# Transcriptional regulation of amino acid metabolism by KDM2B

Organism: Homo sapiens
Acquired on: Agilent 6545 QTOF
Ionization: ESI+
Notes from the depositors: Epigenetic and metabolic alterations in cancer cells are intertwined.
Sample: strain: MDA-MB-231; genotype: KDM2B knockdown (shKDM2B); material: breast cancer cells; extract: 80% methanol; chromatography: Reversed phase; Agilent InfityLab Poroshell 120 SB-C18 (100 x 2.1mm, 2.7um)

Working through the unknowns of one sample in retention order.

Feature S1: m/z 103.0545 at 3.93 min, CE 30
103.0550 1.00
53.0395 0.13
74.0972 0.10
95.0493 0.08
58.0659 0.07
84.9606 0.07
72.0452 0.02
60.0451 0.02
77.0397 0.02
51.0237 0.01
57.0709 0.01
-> Small ions: 51.0237 C4H3+.

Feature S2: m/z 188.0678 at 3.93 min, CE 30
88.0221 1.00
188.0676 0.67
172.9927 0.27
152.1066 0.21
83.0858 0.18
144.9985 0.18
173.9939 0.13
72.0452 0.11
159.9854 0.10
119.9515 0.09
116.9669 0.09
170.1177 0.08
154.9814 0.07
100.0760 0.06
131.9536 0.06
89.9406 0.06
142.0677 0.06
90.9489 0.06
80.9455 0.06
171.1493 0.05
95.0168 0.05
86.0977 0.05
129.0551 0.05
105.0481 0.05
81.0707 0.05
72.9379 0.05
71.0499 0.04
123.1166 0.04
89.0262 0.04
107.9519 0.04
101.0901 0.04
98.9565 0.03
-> Ion formula C9H11NNaO2+; adduct and structure open. This ion alone may not settle the call. Much of the strong signal is not assigned to this ion.

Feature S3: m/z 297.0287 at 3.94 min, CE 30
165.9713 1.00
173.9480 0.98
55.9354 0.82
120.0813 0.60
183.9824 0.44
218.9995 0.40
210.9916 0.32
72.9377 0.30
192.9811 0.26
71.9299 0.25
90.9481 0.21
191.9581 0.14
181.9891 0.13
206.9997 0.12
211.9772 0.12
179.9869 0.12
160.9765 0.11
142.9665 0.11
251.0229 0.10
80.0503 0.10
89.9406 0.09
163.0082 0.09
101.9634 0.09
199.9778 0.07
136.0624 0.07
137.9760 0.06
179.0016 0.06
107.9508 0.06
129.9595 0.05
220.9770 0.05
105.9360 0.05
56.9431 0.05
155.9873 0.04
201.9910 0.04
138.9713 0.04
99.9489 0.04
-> Likely inorganic or metal-containing ion.

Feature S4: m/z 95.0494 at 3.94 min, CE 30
95.0492 1.00 C6H7O+ precursor
67.0552 0.23 C5H7+ (CO lost)
53.0394 0.16 C4H5+ (C2H2O lost)
65.0390 0.04 C5H5+ (CH2O lost)
66.0475 0.04
55.0551 0.04
-> Tentatively Phenol, Oc1ccccc1 (C6H6O, [M+H]+).
Candidates for C6H6O [M+H]+, with the chance of each: Phenol, Oc1ccccc1: 52% | bicyclo[2.2.0]hex-5-en-2-one, O=C1CC2C=CC12: 7% | hex-3-en-5-yn-2-one, C#CC=CC(C)=O: 3% | not listed: 38%

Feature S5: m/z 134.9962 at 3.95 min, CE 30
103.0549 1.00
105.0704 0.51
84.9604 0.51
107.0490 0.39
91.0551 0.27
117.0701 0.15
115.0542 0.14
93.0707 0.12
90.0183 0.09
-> Unassigned.

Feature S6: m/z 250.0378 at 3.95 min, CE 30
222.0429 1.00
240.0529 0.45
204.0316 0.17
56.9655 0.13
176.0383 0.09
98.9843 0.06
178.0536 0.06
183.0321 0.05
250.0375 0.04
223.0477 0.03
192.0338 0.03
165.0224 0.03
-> Probably not a sample metabolite as such: calcium adduct ion, CaC10H12NO4+.

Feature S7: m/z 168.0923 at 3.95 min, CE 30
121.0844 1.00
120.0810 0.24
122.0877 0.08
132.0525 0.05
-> Best ion formula, uncertain: C9H12NO2+. What was isolated is the M+2 isotope of that ion.

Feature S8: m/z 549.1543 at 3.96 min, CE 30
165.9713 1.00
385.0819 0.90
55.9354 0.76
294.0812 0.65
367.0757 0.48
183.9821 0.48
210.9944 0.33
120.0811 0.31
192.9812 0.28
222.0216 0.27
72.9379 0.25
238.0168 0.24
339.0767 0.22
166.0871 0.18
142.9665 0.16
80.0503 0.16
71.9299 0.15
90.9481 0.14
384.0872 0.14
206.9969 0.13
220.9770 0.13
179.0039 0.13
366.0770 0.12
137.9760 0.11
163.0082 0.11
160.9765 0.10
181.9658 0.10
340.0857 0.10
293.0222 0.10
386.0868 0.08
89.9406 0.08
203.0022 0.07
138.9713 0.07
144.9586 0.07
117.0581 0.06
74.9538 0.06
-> Small ions: 166.0871 C9H12NO2+, 120.0811 C8H10N+, 80.0503 C5H6N+. Possible markers: 120.0811 (phenylalanine immonium).

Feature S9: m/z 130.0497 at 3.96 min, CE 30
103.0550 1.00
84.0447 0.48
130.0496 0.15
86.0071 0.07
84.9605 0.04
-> C5H8NO3+; most likely C5H7NO3 as [M+H]+. No structure assigned. Much of the strong signal is not assigned to this ion.

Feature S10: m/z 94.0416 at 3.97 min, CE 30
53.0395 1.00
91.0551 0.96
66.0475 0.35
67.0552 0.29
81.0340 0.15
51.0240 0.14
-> Precursor loses CO to 66.0475. Small ions: 81.0340 C5H5O+.

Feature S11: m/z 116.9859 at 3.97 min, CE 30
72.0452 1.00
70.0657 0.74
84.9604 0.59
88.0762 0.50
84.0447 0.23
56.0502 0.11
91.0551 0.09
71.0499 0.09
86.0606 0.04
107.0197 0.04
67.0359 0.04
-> Precursor loses CH4O to 84.9604.

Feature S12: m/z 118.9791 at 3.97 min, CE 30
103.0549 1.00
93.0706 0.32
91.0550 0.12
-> Likely inorganic or metal-containing ion. A better scan would help confirm this.

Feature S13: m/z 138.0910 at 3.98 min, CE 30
138.0913 1.00 C8H12NO+ precursor
122.0597 0.07 C7H8NO+ (CH4 lost)
121.0290 0.06
69.0707 0.06 C5H9+ (C3H3NO lost)
-> C8H12NO+; most likely C8H11NO as [M+H]+. No structure assigned.
Candidates for C8H11NO [M+H]+, with the chance of each: 4-Dimethylaminophenol, CN(C)c1ccc(O)cc1: 37% | 2-Ethyl-3-hydroxy-6-methylpyridine, CCc1nc(C)ccc1O: 13% | 3-Dimethylaminophenol, CN(C)c1cccc(O)c1: 5% | not listed: 45%

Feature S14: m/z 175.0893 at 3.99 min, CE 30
88.0222 1.00 C3H6NS+ (C4H9NO lost)
130.0326 0.89 C5H8NOS+ (C2H7N lost)
175.0896 0.13 C7H15N2OS+ precursor
117.9799 0.06
114.9572 0.05
115.9643 0.04
161.0087 0.04
-> C7H15N2OS+; most likely C7H14N2OS as [M+H]+. No structure assigned.
Candidates for C7H14N2OS [M+H]+, with the chance of each: N,N-dimethylmorpholine-4-carbothioamide, CN(C)C(=S)N1CCOCC1: 37% | not listed: 63%

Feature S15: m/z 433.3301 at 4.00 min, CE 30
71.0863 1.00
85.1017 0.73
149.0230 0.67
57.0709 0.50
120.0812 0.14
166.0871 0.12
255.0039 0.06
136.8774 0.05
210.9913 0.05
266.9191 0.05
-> Small ions: 166.0871 C9H12NO2+, 120.0812 C8H10N+, 85.1017 C6H13+, 71.0863 C5H11+.
